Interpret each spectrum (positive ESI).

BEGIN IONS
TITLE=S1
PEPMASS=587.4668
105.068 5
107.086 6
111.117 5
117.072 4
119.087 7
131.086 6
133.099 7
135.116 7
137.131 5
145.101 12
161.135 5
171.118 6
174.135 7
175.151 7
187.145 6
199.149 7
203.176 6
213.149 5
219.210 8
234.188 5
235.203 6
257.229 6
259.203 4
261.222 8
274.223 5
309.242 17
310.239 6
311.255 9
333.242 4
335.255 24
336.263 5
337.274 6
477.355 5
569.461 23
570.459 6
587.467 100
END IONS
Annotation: Best ion formula, uncertain: C37H63O5+. A better scan would help confirm this. RT 9.5 min.

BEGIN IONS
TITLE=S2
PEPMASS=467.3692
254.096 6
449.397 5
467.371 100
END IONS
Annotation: Best ion formula, uncertain: C26H52NaO5+. Another ion of the same compound would help confirm this. RT 9.4 min.

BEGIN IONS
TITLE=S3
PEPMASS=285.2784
109.102 6 C8H13+ loss of C10H24O2
117.091 6 C6H13O2+ loss of C12H24
125.095 10 C8H13O+ loss of C10H24O
131.105 11
153.127 6 C10H17O+ loss of C8H20O
163.148 11
173.154 6 C10H21O2+ loss of C8H16
191.187 6
201.184 8 C12H25O2+ loss of C6H12
215.200 6 C13H27O2+ loss of C5H10
243.231 6 C15H31O2+ loss of C3H6
247.244 6
285.278 100 C18H37O2+ precursor
END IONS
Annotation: Composition C18H37O2+; not identified further. Likely class: Fatty Acyls. RT 9.6 min.

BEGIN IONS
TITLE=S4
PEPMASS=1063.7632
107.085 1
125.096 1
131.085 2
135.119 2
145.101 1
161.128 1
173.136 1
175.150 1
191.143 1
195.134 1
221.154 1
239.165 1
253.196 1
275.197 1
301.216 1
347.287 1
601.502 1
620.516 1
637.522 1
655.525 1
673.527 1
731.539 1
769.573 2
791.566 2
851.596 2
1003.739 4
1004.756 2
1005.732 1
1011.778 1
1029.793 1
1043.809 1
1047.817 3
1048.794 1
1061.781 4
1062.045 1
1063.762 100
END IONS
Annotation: Neutral losses: C2H4O2 to 1003.739. By mass alone: 145.101 C11H13+, 131.085 C10H11+, 107.085 C8H11+. RT 9.5 min.

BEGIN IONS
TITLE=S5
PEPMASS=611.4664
109.102 10 C8H13+
117.070 6 C9H9+
119.087 5
121.099 6
123.116 6 C9H15+
133.102 7 C10H13+
147.116 11 C11H15+
155.083 6
159.120 10
161.131 8 C12H17+
173.132 6 C13H17+
177.161 8
187.150 9
197.137 6
199.148 7 C15H19+
201.164 13 C15H21+
215.165 7 C12H23O3+
239.178 5 C18H23+
240.179 9
257.187 6
267.208 10
268.217 8
285.221 12 C20H29O+
286.224 6
289.250 7
309.242 77 C19H33O3+
310.243 25
311.253 8
359.258 22 C23H35O3+
361.273 6 C23H37O3+
419.283 5
527.363 8
593.461 12
594.458 7
595.468 7
611.466 100 C39H63O5+ precursor
END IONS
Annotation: Best ion formula, uncertain: C39H63O5+. RT 9.3 min.

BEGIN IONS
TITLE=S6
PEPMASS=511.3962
97.069 4
121.104 6
133.101 6 C10H13+
163.112 6 C11H15O+
177.126 8 C10H18NaO+
184.122 4
275.199 10
276.204 7
293.216 3
511.395 100 C28H56NaO6+ precursor
END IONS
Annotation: Best ion formula, uncertain: C28H56NaO6+. Another ion of the same compound would help confirm this. RT 9.3 min.

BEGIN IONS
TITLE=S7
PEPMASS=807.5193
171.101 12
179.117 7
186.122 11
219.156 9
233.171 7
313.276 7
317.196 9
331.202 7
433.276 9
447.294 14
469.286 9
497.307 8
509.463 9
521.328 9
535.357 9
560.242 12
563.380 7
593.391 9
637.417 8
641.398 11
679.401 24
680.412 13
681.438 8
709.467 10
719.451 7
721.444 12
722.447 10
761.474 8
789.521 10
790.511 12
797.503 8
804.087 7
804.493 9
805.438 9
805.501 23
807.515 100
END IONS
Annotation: Neutral losses: C2H6O to 761.474. RT 9.8 min.

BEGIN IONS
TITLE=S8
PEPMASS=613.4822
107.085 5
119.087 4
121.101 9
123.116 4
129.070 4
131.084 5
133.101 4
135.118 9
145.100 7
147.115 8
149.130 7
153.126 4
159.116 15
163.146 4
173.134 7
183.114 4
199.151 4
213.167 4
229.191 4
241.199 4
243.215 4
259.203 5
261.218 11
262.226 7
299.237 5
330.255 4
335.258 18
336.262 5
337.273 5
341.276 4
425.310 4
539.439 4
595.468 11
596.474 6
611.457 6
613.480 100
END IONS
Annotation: Best ion formula, uncertain: C39H65O5+. A better scan would help confirm this. RT 9.6 min.

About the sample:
Species: Cyanobacteria
Acquired on: maXis
Study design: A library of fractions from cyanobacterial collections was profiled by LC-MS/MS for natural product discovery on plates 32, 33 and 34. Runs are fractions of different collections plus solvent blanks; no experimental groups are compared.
Study: Cyanobacteria Plate 32 33 34
Accession: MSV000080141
